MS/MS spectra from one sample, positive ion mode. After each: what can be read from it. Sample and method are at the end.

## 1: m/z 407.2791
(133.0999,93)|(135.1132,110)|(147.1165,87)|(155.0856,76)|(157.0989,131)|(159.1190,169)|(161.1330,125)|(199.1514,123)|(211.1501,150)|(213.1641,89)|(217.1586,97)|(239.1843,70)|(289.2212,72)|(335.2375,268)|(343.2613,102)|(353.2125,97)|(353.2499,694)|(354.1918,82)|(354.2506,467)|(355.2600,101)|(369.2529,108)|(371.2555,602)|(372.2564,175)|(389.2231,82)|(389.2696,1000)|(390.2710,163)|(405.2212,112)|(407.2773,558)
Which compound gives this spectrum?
Composition C24H39O5+; not identified further. This scan alone may not settle the call. Retention 5.4 min.

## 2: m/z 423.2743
(81.0685,33)|(93.0702,32)|(95.0845,28)|(121.1008,37)|(131.0863,30)|(133.1025,46)|(145.1029,28)|(147.1172,53) (C11H15+)|(159.1174,80) (C12H15+)|(175.1156,40)|(199.1438,29)|(213.1620,36)|(227.1772,28)|(305.2253,43) (C23H29+)|(323.2375,66) (C23H31O+)|(333.2185,52)|(341.2477,254) (C23H33O2+)|(351.2327,81) (C24H31O2+)|(352.2383,30)|(359.2582,72) (C23H35O3+)|(369.2445,97)|(387.2504,100)|(388.2527,34)|(405.1965,31)|(405.2627,1000) (C24H37O5+)|(406.2681,234)|(408.2761,33)|(423.2744,997) (C24H39O6+ precursor)
What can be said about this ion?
Likely formula C24H38O6 ([M+H]+, ion C24H39O6+). Estimated probability 0.88. Retention 5.4 min.

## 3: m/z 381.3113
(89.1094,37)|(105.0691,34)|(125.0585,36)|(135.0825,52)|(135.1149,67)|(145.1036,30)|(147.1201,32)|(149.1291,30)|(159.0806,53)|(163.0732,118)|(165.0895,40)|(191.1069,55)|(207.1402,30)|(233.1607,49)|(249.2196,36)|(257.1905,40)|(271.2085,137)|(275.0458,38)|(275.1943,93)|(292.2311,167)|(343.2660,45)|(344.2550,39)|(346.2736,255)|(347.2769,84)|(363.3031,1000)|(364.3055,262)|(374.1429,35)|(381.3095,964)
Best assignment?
Ion formula probably C22H41N2O3+. This scan alone may not settle the call. Retention 5.4 min.

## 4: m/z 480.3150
(75.0271,173) (C3H7S+)|(92.0540,71)|(159.1176,52) (C12H15+)|(177.1259,37)|(183.1183,47)|(197.1334,39)|(209.1334,88)|(223.1453,73)|(227.1433,39)|(253.1588,46) (C18H21O+)|(269.1905,53) (C19H25O+)|(287.1967,63)|(317.2278,77)|(318.2277,35)|(335.2353,250)|(336.2369,57)|(353.2485,85) (C24H33O2+)|(426.2820,179) (C27H40NOS+)|(444.2923,293) (C27H42NO2S+)|(445.2960,44)|(446.2974,38)|(462.2365,46)|(462.3042,1000) (C27H44NO3S+)|(463.3017,198)|(464.3087,36)|(465.3018,38)|(478.3474,35)|(480.3134,897) (C27H46NO4S+ precursor)
What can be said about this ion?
Ion formula probably C27H46NO4S+. This scan alone may not settle the call. Estimated probability 0.89. Retention 5.4 min.
Possible structures for C27H45NO4S [M+H]+ (probability): 0.12 CSCCNC(=O)CCC(C)C1CCC2C3C(=O)CC4CC(O)CCC4(C)C3CC(O)C12C | 0.88 something else

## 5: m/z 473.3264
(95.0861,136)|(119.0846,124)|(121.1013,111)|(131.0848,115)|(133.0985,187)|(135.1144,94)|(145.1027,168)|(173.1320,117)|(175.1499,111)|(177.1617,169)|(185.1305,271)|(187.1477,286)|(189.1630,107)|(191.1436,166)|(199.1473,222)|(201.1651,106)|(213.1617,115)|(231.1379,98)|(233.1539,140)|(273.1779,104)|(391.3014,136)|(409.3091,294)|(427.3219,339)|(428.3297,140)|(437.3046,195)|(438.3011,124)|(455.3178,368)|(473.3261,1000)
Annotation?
Likely formula C29H44O5 ([M+H]+, ion C29H45O5+). Retention 5.5 min.

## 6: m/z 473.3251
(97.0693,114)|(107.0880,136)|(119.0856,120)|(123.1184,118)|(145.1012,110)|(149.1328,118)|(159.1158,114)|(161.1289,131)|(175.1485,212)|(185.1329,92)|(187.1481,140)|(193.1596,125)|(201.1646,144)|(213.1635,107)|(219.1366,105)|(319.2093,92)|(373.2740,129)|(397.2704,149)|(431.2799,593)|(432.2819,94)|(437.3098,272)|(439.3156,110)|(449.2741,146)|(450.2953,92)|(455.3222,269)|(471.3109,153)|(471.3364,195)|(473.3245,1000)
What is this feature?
Ion formula probably C29H45O5+. Retention 5.3 min.

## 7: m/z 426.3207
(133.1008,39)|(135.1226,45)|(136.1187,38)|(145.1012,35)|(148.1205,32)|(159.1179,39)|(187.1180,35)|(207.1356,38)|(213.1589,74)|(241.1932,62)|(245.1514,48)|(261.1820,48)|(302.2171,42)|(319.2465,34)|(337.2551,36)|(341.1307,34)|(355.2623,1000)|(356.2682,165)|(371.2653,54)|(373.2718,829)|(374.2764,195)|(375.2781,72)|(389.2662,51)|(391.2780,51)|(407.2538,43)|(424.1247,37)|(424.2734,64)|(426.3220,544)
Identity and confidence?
Composition C24H44NO5+; not identified further. This scan alone may not settle the call. Retention 5.3 min.

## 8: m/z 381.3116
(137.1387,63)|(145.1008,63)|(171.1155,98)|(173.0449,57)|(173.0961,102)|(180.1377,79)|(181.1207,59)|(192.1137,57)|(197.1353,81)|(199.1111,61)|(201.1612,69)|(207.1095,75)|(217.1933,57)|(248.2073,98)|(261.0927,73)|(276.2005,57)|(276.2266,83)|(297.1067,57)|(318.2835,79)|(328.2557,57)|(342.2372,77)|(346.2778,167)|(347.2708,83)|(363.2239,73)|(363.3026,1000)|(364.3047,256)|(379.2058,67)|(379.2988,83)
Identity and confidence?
Ion formula probably C22H41N2O3+. This scan alone may not settle the call. Retention 5.3 min.

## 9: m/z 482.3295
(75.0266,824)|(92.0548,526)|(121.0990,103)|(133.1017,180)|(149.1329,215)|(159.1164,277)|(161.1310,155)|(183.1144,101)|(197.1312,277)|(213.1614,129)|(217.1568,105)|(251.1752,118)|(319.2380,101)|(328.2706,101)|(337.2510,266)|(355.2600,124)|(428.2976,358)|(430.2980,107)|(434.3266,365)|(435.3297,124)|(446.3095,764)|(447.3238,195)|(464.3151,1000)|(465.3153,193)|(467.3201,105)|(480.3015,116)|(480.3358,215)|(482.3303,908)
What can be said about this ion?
Ion formula probably C27H48NO4S+. The call may need more than this one scan. Retention 5.2 min.

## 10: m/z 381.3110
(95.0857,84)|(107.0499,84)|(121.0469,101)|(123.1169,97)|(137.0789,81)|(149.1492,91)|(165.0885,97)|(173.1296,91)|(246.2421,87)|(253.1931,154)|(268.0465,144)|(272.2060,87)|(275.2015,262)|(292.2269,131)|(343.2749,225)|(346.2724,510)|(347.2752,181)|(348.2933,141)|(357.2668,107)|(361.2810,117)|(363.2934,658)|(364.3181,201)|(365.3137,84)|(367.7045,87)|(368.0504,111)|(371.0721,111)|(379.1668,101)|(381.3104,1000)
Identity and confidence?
Ion formula probably C22H41N2O3+. This scan alone may not settle the call. Retention 5.5 min.

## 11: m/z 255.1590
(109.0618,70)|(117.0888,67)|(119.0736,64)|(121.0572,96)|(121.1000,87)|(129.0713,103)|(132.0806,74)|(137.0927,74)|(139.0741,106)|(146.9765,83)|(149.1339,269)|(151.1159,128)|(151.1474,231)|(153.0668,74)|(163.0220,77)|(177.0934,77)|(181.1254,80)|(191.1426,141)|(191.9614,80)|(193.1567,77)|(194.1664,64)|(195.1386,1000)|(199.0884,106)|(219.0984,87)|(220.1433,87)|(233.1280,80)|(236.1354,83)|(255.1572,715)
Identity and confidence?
Mass differences fit C2H4O2 to 195.1386, CH2O2 + H2O to 191.1426. Small ions: 151.1474 C11H19+, 132.0806 C9H10N+. Retention 5.3 min.

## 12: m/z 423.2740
(81.0705,29)|(93.0690,27)|(131.0872,27)|(133.1028,36)|(135.1197,32)|(145.1000,71) (C11H13+)|(147.1169,26)|(161.1337,28)|(171.1133,32)|(173.1331,27)|(185.1314,37)|(197.1306,27)|(235.1680,53)|(261.1837,28)|(323.2382,60)|(333.2189,51)|(341.2458,196)|(342.2509,38)|(351.2296,71)|(353.2464,31)|(359.2590,59) (C23H35O3+)|(369.2408,63) (C24H33O3+)|(371.2559,62)|(387.2529,133) (C24H35O4+)|(405.2636,1000) (C24H37O5+)|(406.2658,205)|(407.2696,36)|(423.2734,946) (C24H39O6+ precursor)
Annotation?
Likely formula C24H38O6 ([M+H]+, ion C24H39O6+). Estimated probability 0.89. Retention 5.4 min.

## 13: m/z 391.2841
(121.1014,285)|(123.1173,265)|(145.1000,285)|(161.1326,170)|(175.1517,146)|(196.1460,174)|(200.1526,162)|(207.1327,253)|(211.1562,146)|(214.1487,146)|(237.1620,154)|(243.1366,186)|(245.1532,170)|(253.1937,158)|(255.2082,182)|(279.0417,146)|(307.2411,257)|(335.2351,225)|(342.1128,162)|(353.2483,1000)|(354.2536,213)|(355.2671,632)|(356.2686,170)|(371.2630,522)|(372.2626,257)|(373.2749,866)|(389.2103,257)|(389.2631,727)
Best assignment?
Small ions: 161.1326 C12H17+, 123.1173 C9H15+, 121.1014 C9H13+. Retention 5.3 min.

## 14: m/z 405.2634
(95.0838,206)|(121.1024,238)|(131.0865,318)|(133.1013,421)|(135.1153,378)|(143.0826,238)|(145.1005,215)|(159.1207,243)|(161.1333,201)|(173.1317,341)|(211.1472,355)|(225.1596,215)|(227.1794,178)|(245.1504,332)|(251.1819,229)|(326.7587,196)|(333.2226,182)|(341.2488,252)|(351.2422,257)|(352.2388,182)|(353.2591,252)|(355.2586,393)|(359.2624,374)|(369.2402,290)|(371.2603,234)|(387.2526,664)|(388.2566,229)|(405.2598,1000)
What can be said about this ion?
Mass differences fit H2O to 387.2526. Small ions: 173.1317 C13H17+, 145.1005 C11H13+, 133.1013 C10H13+. Retention 5.4 min.

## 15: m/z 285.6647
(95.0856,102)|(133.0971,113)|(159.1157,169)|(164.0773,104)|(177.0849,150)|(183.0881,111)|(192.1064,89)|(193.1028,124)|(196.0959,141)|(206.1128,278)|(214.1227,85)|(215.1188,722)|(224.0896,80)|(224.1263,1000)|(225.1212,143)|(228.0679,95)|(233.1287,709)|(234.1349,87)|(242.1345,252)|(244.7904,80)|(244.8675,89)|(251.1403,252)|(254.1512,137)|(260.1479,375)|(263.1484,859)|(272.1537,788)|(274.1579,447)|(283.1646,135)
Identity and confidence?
No confident match or formula. Retention 5.2 min.

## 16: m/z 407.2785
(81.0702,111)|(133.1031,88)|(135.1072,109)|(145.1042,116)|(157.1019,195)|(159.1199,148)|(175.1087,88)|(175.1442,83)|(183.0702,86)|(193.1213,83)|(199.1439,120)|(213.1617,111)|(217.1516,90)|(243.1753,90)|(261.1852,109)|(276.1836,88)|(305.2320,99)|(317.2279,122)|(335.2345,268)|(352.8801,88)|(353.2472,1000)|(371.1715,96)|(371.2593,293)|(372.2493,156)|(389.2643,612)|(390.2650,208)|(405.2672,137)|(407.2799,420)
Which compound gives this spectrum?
Composition C24H39O5+; not identified further. Retention 5.4 min.

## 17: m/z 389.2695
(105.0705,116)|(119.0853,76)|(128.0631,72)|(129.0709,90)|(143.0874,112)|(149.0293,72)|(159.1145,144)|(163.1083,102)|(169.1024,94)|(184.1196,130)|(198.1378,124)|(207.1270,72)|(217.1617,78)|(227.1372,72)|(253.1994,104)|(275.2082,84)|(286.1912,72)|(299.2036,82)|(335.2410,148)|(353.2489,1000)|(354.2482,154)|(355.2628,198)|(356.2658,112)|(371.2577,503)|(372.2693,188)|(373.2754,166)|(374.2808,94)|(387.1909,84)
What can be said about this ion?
Ion formula probably C24H37O4+. Retention 5.4 min.

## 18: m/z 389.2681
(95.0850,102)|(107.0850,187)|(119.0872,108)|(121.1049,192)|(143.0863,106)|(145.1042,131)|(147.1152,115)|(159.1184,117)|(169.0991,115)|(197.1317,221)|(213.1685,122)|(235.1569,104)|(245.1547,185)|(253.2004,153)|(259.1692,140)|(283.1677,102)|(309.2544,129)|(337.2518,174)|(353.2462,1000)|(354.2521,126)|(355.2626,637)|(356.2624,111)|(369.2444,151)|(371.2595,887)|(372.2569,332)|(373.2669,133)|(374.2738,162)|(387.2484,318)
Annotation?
Composition C24H37O4+; not identified further. This scan alone may not settle the call. Retention 5.4 min.

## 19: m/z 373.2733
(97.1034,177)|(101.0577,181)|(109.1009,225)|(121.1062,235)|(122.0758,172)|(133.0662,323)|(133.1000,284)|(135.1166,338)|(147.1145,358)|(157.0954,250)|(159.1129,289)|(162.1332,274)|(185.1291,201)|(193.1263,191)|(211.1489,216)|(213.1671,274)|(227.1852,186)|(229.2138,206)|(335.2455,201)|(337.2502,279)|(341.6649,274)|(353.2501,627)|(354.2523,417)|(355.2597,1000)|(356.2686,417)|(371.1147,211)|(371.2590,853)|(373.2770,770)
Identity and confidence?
Small ions: 159.1129 C7H15N2O2+, 135.1166 C10H15+, 109.1009 C8H13+. Retention 5.4 min.

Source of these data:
Sample origin: Mus musculus
MS platform: Bruker impact HD (Q-TOF)
Preparation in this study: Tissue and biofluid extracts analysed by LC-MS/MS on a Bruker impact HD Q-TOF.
Time: embryonic day 17.5
Project: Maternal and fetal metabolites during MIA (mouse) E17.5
Tags: Microbiome, pregnancy, fetomaternal
